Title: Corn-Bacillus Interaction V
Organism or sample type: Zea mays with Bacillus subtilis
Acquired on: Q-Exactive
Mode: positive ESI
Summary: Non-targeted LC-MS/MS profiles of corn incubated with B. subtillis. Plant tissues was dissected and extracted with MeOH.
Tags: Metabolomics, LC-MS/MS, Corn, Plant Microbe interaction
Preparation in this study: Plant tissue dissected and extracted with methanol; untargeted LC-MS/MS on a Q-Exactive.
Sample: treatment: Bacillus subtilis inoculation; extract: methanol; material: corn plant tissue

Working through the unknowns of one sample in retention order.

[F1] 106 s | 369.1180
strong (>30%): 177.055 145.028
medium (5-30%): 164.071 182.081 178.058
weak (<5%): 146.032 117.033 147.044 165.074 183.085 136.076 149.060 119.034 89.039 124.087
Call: No confident formula. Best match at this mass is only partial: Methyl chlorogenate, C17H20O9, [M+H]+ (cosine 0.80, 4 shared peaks).

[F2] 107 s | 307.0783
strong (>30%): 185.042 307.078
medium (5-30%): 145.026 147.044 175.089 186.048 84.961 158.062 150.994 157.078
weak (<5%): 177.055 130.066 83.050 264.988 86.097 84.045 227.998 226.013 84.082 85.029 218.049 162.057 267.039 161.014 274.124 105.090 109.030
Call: [M+Na]+ of C13H16O7; a weak lead is Benzoyl-beta-D-glucoside, O=C(OC1OC(CO)C(O)C(O)C1O)c1ccccc1 or something close to it. This ion alone may not settle the call. Confidence 0.52.
Peaks:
- 307.078: C13H16NaO7+ (precursor)
- 185.042: C6H10NaO5+
- 177.055: C10H9O3+
- 147.044: C9H7O2+
- 145.026: C7H6NaO2+

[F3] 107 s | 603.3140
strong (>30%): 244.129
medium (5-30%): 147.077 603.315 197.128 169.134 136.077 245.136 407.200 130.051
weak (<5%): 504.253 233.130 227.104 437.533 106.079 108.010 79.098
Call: Likely CC(C)C(N)C(=O)N1CCCC1C(=O)NC(Cc1ccc(O)cc1)C(=O)N1CCCC1C(=O)NC(CCC(N)=O)C(=O)O or a close isomer (C29H42N6O8, [M+H]+). Class: Polypeptides. Confidence 0.77.
Peaks:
- 603.315: C29H43N6O8+ (precursor)
- 245.136: C8H17N6O3+
- 244.129: C10H18N3O4+
- 197.128: C10H17N2O2+
- 169.134: C9H17N2O+
- 147.077: C5H11N2O3+
Possible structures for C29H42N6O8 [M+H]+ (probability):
- 0.77 CC(C)C(N)C(=O)N1CCCC1C(=O)NC(Cc1ccc(O)cc1)C(=O)N1CCCC1C(=O)NC(CCC(N)=O)C(=O)O
- 0.23 not listed

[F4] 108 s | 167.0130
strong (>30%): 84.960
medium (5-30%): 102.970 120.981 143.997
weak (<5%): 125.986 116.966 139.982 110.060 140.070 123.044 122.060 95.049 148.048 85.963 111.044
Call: Likely inorganic or metal-containing ion. Confidence 0.80.

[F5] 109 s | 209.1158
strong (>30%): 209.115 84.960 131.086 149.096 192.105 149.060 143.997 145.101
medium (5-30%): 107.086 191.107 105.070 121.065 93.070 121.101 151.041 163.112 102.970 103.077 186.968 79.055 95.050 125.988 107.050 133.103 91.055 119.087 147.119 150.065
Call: By mass alone: 163.112 C11H15O+, 145.101 C11H13+, 131.086 C10H11+, 121.101 C9H13+, 107.086 C8H11+, 105.070 C8H9+, 93.070 C7H9+. No confident formula. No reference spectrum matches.

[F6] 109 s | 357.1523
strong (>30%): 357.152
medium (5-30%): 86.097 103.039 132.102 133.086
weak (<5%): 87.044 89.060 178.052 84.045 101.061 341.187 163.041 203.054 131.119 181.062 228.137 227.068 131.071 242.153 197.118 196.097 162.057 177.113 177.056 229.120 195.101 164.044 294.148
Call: By mass alone: 132.102 C6H14NO2+, 103.039 C4H7O3+, 101.061 C5H9O2+, 89.060 C4H9O2+, 87.044 C4H7O2+, 86.097 C5H12N+, 84.045 C4H6NO+. No confident formula. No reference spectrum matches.

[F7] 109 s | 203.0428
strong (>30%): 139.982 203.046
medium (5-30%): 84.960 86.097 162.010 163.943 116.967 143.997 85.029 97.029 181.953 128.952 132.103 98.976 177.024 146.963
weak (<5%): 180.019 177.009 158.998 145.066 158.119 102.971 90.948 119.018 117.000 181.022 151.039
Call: Likely inorganic or metal-containing ion. This scan alone may not settle the call. Confidence 0.78.

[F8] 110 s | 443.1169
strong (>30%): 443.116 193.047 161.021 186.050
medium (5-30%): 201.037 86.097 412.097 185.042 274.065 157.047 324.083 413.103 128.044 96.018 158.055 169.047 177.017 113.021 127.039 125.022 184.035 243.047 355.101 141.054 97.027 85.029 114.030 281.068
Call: By mass alone: 96.018 C3H2N3O+, 86.097 C5H12N+, 85.029 C4H5O2+. No confident formula. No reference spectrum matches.

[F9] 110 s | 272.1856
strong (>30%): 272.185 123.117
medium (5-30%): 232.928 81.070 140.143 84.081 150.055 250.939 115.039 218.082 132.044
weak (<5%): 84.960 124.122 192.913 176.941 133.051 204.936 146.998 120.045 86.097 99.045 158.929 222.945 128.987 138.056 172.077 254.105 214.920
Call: Best ion formula, uncertain: C14H26NO4+. Confidence 0.51.
Peaks:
- 272.185: C14H26NO4+ (precursor)
- 140.143: C9H18N+
- 132.044: C8H6NO+
- 123.117: C9H15+
- 120.045: C7H6NO+
- 115.039: C5H7O3+
- 99.045: C5H7O2+
- 86.097: C5H12N+
- 84.081: C5H10N+
- 81.070: C6H9+
Possible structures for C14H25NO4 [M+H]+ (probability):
- 0.19 CC1(C)CC(OC(=O)CCCC(=O)O)CC(C)(C)N1
- 0.14 COC(=O)CCC(=O)OC1CC(C)(C)NC(C)(C)C1
- 0.04 CC(CC(=O)OC1CC(C)(C)NC(C)(C)C1)C(=O)O
- 0.63 not listed

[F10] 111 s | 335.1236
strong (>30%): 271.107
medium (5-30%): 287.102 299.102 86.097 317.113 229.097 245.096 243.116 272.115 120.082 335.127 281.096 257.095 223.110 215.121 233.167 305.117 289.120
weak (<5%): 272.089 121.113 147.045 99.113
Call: Ion C16H19N2O6+, likely [M+H]+ of C16H18N2O6; structure open. Confidence 0.83.
Peaks:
- 335.127: C16H19N2O6+ (precursor)
- 317.113: C16H17N2O5+ (loss of H2O)
- 299.102: C16H15N2O4+ (loss of 2 H2O)
- 287.102: C15H15N2O4+ (loss of CH4O2)
- 272.115: C15H16N2O3+•
- 271.107: C15H15N2O3+ (loss of CH2O2 + H2O)
- 229.097: C13H13N2O2+
- 86.097: C5H12N+

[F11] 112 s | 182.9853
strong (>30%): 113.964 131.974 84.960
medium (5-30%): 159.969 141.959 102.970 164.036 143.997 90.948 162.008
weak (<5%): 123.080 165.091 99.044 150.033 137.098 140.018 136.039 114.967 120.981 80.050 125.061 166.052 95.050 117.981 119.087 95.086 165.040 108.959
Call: Likely inorganic or metal-containing ion. Confidence 0.80.

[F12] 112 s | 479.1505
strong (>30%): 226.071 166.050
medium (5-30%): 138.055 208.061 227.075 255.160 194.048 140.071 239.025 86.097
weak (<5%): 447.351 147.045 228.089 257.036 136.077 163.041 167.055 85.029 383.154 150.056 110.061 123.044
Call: By mass alone: 140.071 C7H10NO2+, 86.097 C5H12N+. No confident formula. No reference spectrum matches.

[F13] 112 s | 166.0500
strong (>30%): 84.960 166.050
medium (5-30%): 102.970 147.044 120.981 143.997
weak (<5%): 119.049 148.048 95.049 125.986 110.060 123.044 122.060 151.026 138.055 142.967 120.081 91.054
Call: The ion is C8H8NO3+. May be an in-source fragment. Much of the strong signal is not assigned to this ion.

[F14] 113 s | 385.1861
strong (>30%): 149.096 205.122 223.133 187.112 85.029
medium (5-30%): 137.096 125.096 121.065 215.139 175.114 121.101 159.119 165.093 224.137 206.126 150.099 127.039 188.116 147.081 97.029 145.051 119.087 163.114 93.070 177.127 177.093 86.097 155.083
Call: Ion C19H29O8+, likely [M+H]+ of C19H28O8; structure open. Confidence 0.87.
Peaks:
- 223.133: C13H19O3+
- 205.122: C13H17O2+
- 187.112: C13H15O+
- 177.127: C12H17O+
- 149.096: C10H13O+
- 147.081: C10H11O+
- 137.096: C9H13O+
- 127.039: C6H7O3+
- 125.096: C8H13O+
- 121.101: C9H13+
- 121.065: C8H9O+
- 93.070: C7H9+
- 85.029: C4H5O2+

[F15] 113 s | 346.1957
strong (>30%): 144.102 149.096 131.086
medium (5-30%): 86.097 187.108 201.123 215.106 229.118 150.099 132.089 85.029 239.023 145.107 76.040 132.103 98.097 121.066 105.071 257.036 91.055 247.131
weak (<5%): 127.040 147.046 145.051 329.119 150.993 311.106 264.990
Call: Best ion formula, uncertain: C15H28N3O6+. This scan alone may not settle the call. Confidence 0.71.
Peaks:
- 229.118: C10H17N2O4+
- 215.106: C14H15O2+
- 201.123: C9H17N2O3+
- 187.108: C8H15N2O3+
- 149.096: C10H13O+
- 144.102: C7H14NO2+
- 131.086: C10H11+
- 105.071: C8H9+
- 98.097: C6H12N+
- 91.055: C7H7+
- 86.097: C5H12N+
- 85.029: C4H5O2+
- 76.040: C2H6NO2+

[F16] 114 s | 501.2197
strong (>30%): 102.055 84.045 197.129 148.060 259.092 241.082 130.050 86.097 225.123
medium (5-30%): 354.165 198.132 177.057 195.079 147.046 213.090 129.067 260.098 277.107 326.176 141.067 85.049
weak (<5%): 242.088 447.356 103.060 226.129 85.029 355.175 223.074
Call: Ion C21H33N4O10+, likely [M+H]+ of C21H32N4O10; structure open. Confidence 0.87.
Peaks:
- 354.165: C16H24N3O6+
- 326.176: C20H24NO3+
- 277.107: C15H17O5+
- 260.098: C7H18NO9+
- 259.092: C10H15N2O6+
- 242.088: C7H16NO8+
- 241.082: C10H13N2O5+
- 225.123: C11H17N2O3+
- 213.090: C14H13O2+
- 197.129: C10H17N2O2+
- 148.060: C5H10NO4+
- 130.050: C5H8NO3+
- 102.055: C4H8NO2+
- 86.097: C5H12N+
- 84.045: C4H6NO+
Possible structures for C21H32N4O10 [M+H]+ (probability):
- 0.13 CC(C)CC(NC(=O)C1CCC(=O)N1)C(=O)NC(CCC(=O)O)C(=O)NC(CCC(=O)O)C(=O)O (in silico)
- 0.05 CCC(C)C(NC(=O)C1CCC(=O)N1)C(=O)NC(CCC(=O)O)C(=O)NC(CCC(=O)O)C(=O)O (in silico)
- 0.82 not listed

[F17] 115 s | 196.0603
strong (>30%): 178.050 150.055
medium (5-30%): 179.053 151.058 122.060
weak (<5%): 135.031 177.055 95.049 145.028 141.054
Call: [M+H]+ of C9H9NO4; best candidate, uncertain: 2-Hydroxy-7-methoxy-2H-1,4-benzoxazin-3(4H)-one, COc1ccc2c(c1)OC(O)C(=O)N2. Confidence 0.56.
Peaks:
- 178.050: C9H8NO3+ (loss of H2O)
- 150.055: C8H8NO2+ (loss of CH2O2)
- 122.060: C7H8NO+ (loss of C2H2O3)
Possible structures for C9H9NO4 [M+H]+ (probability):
- 0.56 2-Hydroxy-7-methoxy-2H-1,4-benzoxazin-3(4H)-one, COc1ccc2c(c1)OC(O)C(=O)N2
- 0.44 not listed

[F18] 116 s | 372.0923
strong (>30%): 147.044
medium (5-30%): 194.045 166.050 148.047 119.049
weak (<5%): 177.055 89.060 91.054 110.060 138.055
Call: Best ion formula, uncertain: C15H18NO10+. Confidence 0.52.
Peaks:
- 194.045: C9H8NO4+
- 166.050: C8H8NO3+
- 147.044: C9H7O2+
- 119.049: C8H7O+
Possible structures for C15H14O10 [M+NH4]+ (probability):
- 0.30 O=C(O)CC(O)(C(=O)O)C(OC(=O)C=Cc1ccc(O)cc1)C(=O)O
- 0.70 not listed

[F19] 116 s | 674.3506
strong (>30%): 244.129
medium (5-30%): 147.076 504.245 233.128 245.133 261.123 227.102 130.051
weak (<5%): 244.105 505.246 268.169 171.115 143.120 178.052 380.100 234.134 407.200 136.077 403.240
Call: [M+H]+ of C32H47N7O9; a weak lead is CC(N)C(=O)NC(C(=O)N1CCCC1C(=O)NC(Cc1ccc(O)cc1)C(=O)N1CCCC1C(=O)NC(CCC(N)=O)C(=O)O)C(C)C or something close to it. Confidence 0.51.
Peaks:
- 504.245: C24H34N5O7+
- 261.123: C14H17N2O3+
- 233.128: C13H17N2O2+
- 227.102: C10H15N2O4+
- 147.076: C5H11N2O3+
Possible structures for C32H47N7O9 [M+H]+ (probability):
- 0.51 CC(N)C(=O)NC(C(=O)N1CCCC1C(=O)NC(Cc1ccc(O)cc1)C(=O)N1CCCC1C(=O)NC(CCC(N)=O)C(=O)O)C(C)C
- 0.49 not listed
